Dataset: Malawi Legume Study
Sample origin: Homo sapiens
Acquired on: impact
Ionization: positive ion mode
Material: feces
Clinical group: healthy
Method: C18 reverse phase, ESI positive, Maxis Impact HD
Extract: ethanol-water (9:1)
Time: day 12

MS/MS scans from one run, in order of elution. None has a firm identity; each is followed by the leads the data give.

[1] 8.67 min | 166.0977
120.0833 10
124.0873 97 C6H10N3+ loss of C2H2O
125.0848 19
148.0849 5
166.0982 100 precursor
Likely formula C8H11N3O ([M+H]+, ion C8H12N3O+). (p = 0.88).
Ranked candidates for C8H11N3O [M+H]+: CC(=O)Nc1cc(C)cc(N)n1 (in silico): 9% | CC(=O)Nc1ccc(C)c(N)n1 (in silico): 5% | CC(=O)Nc1nc(N)ccc1C (in silico): 4% | not listed: 82%

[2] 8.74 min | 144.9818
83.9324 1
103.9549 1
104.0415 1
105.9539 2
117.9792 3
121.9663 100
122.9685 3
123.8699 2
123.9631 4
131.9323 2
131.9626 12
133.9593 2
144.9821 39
Reads as inorganic or metal-containing ion. (p = 0.80)

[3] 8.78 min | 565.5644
87.0433 8 C4H7O2+
128.9527 7
158.9668 26
162.9088 7
184.8880 24
226.9579 13
258.8876 9
271.2706 8
272.9858 7
281.3039 14
282.2802 87 C18H36NO+
283.2803 17
299.3065 23 C18H39N2O+
302.3099 7
302.8208 8
310.3110 100 C20H40NO+
311.3106 17
327.3423 15
328.3451 9
352.7998 12
366.2011 12
415.2910 7
474.7381 7
562.3851 8
562.5214 14
563.3713 18
563.6318 7
565.5706 88 precursor
Likely N-[2-(hexadecanoylamino)ethyl]octadecanamide, CCCCCCCCCCCCCCCCCC(=O)NCCNC(=O)CCCCCCCCCCCCCCC or a close isomer (C36H72N2O2, [M+H]+). Class: Fatty Acyls. A better scan would help confirm this. (p = 0.74).
Ranked candidates for C36H72N2O2 [M+H]+: N-[2-(hexadecanoylamino)ethyl]octadecanamide, CCCCCCCCCCCCCCCCCC(=O)NCCNC(=O)CCCCCCCCCCCCCCC: 74% | not listed: 26%

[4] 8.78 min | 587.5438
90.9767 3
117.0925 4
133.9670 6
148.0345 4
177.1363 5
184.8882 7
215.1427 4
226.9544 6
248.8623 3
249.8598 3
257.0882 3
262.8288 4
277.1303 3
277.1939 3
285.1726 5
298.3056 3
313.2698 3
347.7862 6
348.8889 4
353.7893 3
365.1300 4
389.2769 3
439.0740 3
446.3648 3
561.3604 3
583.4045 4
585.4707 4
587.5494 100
Tentative composition C36H72N2NaO2+. Another ion of the same compound would help confirm this.

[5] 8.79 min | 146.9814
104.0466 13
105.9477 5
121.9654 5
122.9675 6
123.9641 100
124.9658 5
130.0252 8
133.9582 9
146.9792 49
Reads as inorganic or metal-containing ion. (p = 0.80)

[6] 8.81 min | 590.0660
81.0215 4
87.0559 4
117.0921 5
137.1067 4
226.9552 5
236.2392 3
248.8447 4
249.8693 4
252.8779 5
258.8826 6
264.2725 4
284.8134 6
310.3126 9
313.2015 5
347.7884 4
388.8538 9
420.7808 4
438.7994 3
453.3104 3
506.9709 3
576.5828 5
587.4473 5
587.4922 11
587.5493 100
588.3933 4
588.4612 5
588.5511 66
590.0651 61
Reads as inorganic or metal-containing ion. (p = 0.80)

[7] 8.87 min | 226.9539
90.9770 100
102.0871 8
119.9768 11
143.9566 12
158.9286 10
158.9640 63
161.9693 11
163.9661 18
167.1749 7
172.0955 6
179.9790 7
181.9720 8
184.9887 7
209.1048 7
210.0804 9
Reads as inorganic or metal-containing ion. (p = 0.80)

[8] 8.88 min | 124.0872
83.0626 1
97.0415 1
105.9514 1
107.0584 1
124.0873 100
Composition C6H10N3+; not identified further.

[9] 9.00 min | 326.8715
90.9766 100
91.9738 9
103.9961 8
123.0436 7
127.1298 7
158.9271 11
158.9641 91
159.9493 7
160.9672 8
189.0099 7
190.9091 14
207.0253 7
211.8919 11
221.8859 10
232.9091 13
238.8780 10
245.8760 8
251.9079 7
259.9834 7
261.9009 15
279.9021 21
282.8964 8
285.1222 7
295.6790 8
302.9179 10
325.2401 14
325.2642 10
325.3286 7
Reads as inorganic or metal-containing ion. A better scan would help confirm this. (p = 0.71)

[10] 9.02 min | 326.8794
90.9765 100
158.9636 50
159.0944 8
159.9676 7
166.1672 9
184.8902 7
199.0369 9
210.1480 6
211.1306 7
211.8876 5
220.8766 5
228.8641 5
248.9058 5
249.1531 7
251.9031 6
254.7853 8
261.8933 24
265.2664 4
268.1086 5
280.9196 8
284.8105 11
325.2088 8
Reads as inorganic or metal-containing ion. A better scan would help confirm this. (p = 0.67)

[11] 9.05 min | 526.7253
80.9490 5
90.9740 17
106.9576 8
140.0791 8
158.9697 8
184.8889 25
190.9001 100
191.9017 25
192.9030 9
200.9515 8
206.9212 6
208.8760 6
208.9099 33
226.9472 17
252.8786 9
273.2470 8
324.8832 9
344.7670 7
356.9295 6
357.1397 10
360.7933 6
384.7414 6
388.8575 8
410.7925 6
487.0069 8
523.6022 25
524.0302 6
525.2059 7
Reads as inorganic or metal-containing ion. A better scan would help confirm this. (p = 0.76)

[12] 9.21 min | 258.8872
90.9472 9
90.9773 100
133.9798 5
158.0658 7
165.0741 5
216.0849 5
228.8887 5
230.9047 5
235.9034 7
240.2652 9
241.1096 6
Probably not a sample metabolite as such: salt cluster ion, CH5O4Cl2Na3K+. A better scan would help confirm this. (p = 0.88)

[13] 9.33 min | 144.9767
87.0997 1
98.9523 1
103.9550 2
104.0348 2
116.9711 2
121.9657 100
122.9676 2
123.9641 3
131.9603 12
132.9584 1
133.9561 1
Reads as inorganic or metal-containing ion. (p = 0.80)

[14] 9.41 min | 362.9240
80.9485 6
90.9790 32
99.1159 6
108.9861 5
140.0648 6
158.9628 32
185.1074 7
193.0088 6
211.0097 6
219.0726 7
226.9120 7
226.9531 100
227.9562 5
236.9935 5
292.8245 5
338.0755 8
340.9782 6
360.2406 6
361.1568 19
Reads as inorganic or metal-containing ion. (p = 0.80)

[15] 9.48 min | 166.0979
84.0461 8
120.0798 5
124.0567 5
124.0875 78 C6H10N3+ loss of C2H2O
124.9574 6
125.0846 12
137.0712 4 C7H9N2O+ loss of CH3N
147.0967 8
148.0720 4
148.0900 6
149.0820 4
164.1183 7
166.0971 100 precursor
Likely formula C8H11N3O ([M+H]+, ion C8H12N3O+). (p = 0.84).
Ranked candidates for C8H11N3O [M+H]+: CC(=O)Nc1ccc(C)c(N)n1 (in silico): 5% | CC(=O)Nc1cc(C)cc(N)n1 (in silico): 4% | CC(=O)Nc1nc(N)ccc1C (in silico): 3% | not listed: 88%
